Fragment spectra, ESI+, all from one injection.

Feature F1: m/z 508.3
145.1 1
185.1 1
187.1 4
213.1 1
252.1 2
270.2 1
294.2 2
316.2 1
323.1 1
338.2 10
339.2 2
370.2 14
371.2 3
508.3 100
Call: Tentatively CC=CC=CC=CC(=O)OC1C(OC)C2=C(C(=O)N(CCCC(=O)O)C2)C2(C)CCCC(C)(C)C12 (C28H39NO6, [M+Na]+). Confidence 0.62. Eluted at 4.0 min.
Candidates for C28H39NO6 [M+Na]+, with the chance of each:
- CC=CC=CC=CC(=O)OC1C(OC)C2=C(C(=O)N(CCCC(=O)O)C2)C2(C)CCCC(C)(C)C12: 0.62
- not listed: 0.38

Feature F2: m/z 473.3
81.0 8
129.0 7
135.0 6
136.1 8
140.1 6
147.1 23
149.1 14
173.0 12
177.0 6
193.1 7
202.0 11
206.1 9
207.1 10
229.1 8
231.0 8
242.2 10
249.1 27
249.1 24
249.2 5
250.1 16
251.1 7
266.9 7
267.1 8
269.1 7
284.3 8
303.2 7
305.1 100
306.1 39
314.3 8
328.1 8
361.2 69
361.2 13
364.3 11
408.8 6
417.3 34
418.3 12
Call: Likely formula C29H45O3P ([M+H]+, ion C29H46O3P+). Likely class: Benzene and substituted derivatives. A better scan would help confirm this. Confidence 0.85. Eluted at 5.2 min.
Candidates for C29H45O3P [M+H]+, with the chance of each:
- CC(C)(C)c1ccc(OP(C)(=O)Oc2ccc(C(C)(C)C)cc2C(C)(C)C)c(C(C)(C)C)c1: 0.20
- bis(2,4-ditert-butylphenyl) methyl phosphite, COP(Oc1ccc(C(C)(C)C)cc1C(C)(C)C)Oc1ccc(C(C)(C)C)cc1C(C)(C)C: 0.11
- Cc1cc(C(C)(C)C)c(OP(O)Oc2ccc(C(C)(C)C)cc2C(C)(C)C)c(C(C)(C)C)c1: 0.09
- not listed: 0.60

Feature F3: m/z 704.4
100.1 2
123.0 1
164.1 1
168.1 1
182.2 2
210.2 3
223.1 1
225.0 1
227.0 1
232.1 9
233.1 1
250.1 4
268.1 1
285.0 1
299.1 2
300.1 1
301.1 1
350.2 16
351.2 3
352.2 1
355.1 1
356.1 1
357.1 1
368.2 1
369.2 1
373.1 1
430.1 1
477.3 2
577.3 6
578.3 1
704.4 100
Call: Tentatively Enniatin A, CCC(C)C1C(=O)OC(C(C)C)C(=O)N(C)C(C(C)CC)C(=O)OC(C(C)C)C(=O)N(C)C(C(C)CC)C(=O)OC(C(C)C)C(=O)N1C or a related isomer (C36H63N3O9, [M+Na]+). Confidence 0.60. Eluted at 5.4 min.
Candidates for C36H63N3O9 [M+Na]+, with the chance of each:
- Enniatin A, CCC(C)C1C(=O)OC(C(C)C)C(=O)N(C)C(C(C)CC)C(=O)OC(C(C)C)C(=O)N(C)C(C(C)CC)C(=O)OC(C(C)C)C(=O)N1C: 0.60
- Enniatin A2, CCC(C)C1C(=O)OC(C(C)C)C(=O)N(C)C(C(C)CC)C(=O)OC(C(C)C)C(=O)N(C)C(CC(C)C)C(=O)OC(C(C)C)C(=O)N1C: 0.08
- Enniatin C, CC(C)CC1C(=O)OC(C(C)C)C(=O)N(C)C(CC(C)C)C(=O)OC(C(C)C)C(=O)N(C)C(CC(C)C)C(=O)OC(C(C)C)C(=O)N1C: 0.06
- not listed: 0.26

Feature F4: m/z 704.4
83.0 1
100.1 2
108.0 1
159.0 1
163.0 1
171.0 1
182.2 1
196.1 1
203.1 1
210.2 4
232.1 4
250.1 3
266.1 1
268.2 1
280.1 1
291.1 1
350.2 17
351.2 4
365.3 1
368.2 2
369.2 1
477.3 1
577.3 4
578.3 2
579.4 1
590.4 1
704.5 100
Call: Tentatively Enniatin A, CCC(C)C1C(=O)OC(C(C)C)C(=O)N(C)C(C(C)CC)C(=O)OC(C(C)C)C(=O)N(C)C(C(C)CC)C(=O)OC(C(C)C)C(=O)N1C or a related isomer (C36H63N3O9, [M+Na]+). Likely class: Peptidomimetics. Confidence 0.60. Eluted at 6.1 min.
Candidates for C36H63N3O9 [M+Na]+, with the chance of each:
- Enniatin A, CCC(C)C1C(=O)OC(C(C)C)C(=O)N(C)C(C(C)CC)C(=O)OC(C(C)C)C(=O)N(C)C(C(C)CC)C(=O)OC(C(C)C)C(=O)N1C: 0.60
- Enniatin A2, CCC(C)C1C(=O)OC(C(C)C)C(=O)N(C)C(C(C)CC)C(=O)OC(C(C)C)C(=O)N(C)C(CC(C)C)C(=O)OC(C(C)C)C(=O)N1C: 0.08
- Enniatin C, CC(C)CC1C(=O)OC(C(C)C)C(=O)N(C)C(CC(C)C)C(=O)OC(C(C)C)C(=O)N(C)C(CC(C)C)C(=O)OC(C(C)C)C(=O)N1C: 0.06
- not listed: 0.26

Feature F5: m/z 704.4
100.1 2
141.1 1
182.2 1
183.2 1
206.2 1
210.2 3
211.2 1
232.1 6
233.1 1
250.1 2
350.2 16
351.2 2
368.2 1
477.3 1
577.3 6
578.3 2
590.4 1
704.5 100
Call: Tentatively Enniatin A, CCC(C)C1C(=O)OC(C(C)C)C(=O)N(C)C(C(C)CC)C(=O)OC(C(C)C)C(=O)N(C)C(C(C)CC)C(=O)OC(C(C)C)C(=O)N1C or a related isomer (C36H63N3O9, [M+Na]+). Likely class: Peptidomimetics. Confidence 0.62. Eluted at 4.9 min.
Candidates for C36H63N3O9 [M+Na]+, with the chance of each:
- Enniatin A, CCC(C)C1C(=O)OC(C(C)C)C(=O)N(C)C(C(C)CC)C(=O)OC(C(C)C)C(=O)N(C)C(C(C)CC)C(=O)OC(C(C)C)C(=O)N1C: 0.62
- Enniatin A2, CCC(C)C1C(=O)OC(C(C)C)C(=O)N(C)C(C(C)CC)C(=O)OC(C(C)C)C(=O)N(C)C(CC(C)C)C(=O)OC(C(C)C)C(=O)N1C: 0.08
- Enniatin C, CC(C)CC1C(=O)OC(C(C)C)C(=O)N(C)C(CC(C)C)C(=O)OC(C(C)C)C(=O)N(C)C(CC(C)C)C(=O)OC(C(C)C)C(=O)N1C: 0.06
- not listed: 0.24

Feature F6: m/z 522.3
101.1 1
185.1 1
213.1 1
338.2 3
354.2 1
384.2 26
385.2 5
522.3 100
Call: Tentative composition C29H41NNaO6+. Confidence 0.72. Eluted at 4.3 min.

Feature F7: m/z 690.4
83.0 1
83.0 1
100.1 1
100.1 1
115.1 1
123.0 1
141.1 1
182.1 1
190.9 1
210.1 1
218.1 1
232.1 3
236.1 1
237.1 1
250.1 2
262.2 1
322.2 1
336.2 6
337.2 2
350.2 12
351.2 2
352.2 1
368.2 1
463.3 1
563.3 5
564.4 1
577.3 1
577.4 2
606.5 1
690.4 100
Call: Likely formula C35H61N3O9 ([M+Na]+, ion C35H61N3NaO9+). Likely class: Peptidomimetics. Confidence 0.86. Eluted at 5.6 min.
Candidates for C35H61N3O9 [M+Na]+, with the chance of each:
- Enniatin A1, CCC(C)C1C(=O)OC(C(C)C)C(=O)N(C)C(C(C)CC)C(=O)OC(C(C)C)C(=O)N(C)C(C(C)C)C(=O)OC(C(C)C)C(=O)N1C: 0.33
- CCC(C)C1OC(=O)C(C(C)C)N(C)C(=O)C(C(C)C)OC(=O)C(CC(C)C)N(C)C(=O)C(C(C)C)OC(=O)C(C(C)C)N(C)C1=O: 0.08
- CCC(C)C1C(=O)OC(C(C)C)C(=O)N(C)C(CC(C)C)C(=O)OC(C(C)C)C(=O)N(C)C(C(C)C)C(=O)OC(C(C)C)C(=O)N1C: 0.06
- Enniatin E, CCC(C)C1C(=O)OC(C(C)C)C(=O)N(C)C(C(C)C)C(=O)OC(C(C)C)C(=O)N(C)C(CC(C)C)C(=O)OC(C(C)C)C(=O)N1C: 0.05
- not listed: 0.48

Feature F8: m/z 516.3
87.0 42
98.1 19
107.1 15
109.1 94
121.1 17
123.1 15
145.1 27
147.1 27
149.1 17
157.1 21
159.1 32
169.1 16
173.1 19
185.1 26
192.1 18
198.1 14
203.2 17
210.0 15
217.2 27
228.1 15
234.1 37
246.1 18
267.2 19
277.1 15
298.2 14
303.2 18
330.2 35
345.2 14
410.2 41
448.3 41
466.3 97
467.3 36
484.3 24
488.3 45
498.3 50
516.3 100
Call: Tentative composition C30H46NO6+. Confidence 0.52. Eluted at 3.9 min.

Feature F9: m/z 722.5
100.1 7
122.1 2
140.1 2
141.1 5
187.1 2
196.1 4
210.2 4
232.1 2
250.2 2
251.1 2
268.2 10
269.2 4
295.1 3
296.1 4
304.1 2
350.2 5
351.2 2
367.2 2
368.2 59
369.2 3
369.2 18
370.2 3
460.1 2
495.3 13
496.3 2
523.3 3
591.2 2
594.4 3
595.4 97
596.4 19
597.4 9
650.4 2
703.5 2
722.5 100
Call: Tentative composition C36H65N3NaO10+. Confidence 0.51. Eluted at 4.3 min.

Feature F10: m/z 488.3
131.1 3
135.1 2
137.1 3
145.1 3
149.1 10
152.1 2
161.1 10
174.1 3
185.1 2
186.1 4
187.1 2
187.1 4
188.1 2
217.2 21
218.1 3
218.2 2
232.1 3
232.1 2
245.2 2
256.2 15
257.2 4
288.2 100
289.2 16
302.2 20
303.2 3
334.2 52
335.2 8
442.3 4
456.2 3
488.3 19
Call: Likely formula C27H37NO7 ([M+H]+, ion C27H38NO7+). Likely class: Carboxylic acids and derivatives. Confidence 0.85. Eluted at 3.6 min.

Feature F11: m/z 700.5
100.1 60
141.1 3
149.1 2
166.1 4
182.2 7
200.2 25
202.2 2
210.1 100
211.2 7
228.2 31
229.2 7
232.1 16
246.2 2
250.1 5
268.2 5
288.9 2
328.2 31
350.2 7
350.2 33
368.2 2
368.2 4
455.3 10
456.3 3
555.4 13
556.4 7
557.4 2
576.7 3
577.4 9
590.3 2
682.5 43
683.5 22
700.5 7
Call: Tentative composition C36H66N3O10+. Likely class: Peptidomimetics. Confidence 0.52. Eluted at 4.8 min.

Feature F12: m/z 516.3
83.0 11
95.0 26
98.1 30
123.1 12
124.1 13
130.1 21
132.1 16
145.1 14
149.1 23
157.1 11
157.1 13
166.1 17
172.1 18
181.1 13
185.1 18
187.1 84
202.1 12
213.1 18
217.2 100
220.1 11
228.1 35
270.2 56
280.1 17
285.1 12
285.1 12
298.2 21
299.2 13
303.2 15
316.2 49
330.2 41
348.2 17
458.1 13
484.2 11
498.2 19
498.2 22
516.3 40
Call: Tentative composition C28H38NO8+. Confidence 0.54. Eluted at 3.7 min.

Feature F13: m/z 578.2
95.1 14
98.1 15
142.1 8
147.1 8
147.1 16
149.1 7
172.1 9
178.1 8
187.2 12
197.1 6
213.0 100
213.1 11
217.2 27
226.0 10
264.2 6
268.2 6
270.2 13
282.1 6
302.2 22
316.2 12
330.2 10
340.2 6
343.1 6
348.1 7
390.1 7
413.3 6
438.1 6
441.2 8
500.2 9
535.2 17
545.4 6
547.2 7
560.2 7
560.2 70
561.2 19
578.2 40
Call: Tentative composition C30H37NNaO9+. Another ion of the same compound would help confirm this. Confidence 0.52. Eluted at 3.4 min.

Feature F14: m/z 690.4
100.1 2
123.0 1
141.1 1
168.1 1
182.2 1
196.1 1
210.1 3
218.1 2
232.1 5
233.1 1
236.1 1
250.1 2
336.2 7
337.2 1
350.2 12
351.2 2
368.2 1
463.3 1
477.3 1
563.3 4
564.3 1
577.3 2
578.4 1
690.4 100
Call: Likely formula C35H61N3O9 ([M+Na]+, ion C35H61N3NaO9+). Likely class: Peptidomimetics. Confidence 0.91. Eluted at 4.7 min.
Candidates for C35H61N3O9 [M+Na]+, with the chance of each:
- Enniatin A1, CCC(C)C1C(=O)OC(C(C)C)C(=O)N(C)C(C(C)CC)C(=O)OC(C(C)C)C(=O)N(C)C(C(C)C)C(=O)OC(C(C)C)C(=O)N1C: 0.33
- CCC(C)C1OC(=O)C(C(C)C)N(C)C(=O)C(C(C)C)OC(=O)C(CC(C)C)N(C)C(=O)C(C(C)C)OC(=O)C(C(C)C)N(C)C1=O: 0.08
- CCC(C)C1C(=O)OC(C(C)C)C(=O)N(C)C(CC(C)C)C(=O)OC(C(C)C)C(=O)N(C)C(C(C)C)C(=O)OC(C(C)C)C(=O)N1C: 0.06
- Enniatin E, CCC(C)C1C(=O)OC(C(C)C)C(=O)N(C)C(C(C)C)C(=O)OC(C(C)C)C(=O)N(C)C(CC(C)C)C(=O)OC(C(C)C)C(=O)N1C: 0.05
- not listed: 0.48

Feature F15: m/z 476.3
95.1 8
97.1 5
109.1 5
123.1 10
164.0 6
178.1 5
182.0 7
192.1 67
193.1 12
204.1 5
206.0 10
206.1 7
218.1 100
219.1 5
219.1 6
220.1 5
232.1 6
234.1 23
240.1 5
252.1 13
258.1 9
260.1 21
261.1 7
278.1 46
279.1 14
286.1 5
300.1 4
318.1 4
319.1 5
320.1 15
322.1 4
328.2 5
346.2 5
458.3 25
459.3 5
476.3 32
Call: Tentative composition C27H42NO6+. Confidence 0.78. Eluted at 4.4 min.

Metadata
Mass spectrometer: Maxis II HD Bruker q-TOF
Study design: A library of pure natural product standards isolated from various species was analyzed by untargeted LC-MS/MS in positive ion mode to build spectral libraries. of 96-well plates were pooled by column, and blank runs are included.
This injection: run type: standard
Project: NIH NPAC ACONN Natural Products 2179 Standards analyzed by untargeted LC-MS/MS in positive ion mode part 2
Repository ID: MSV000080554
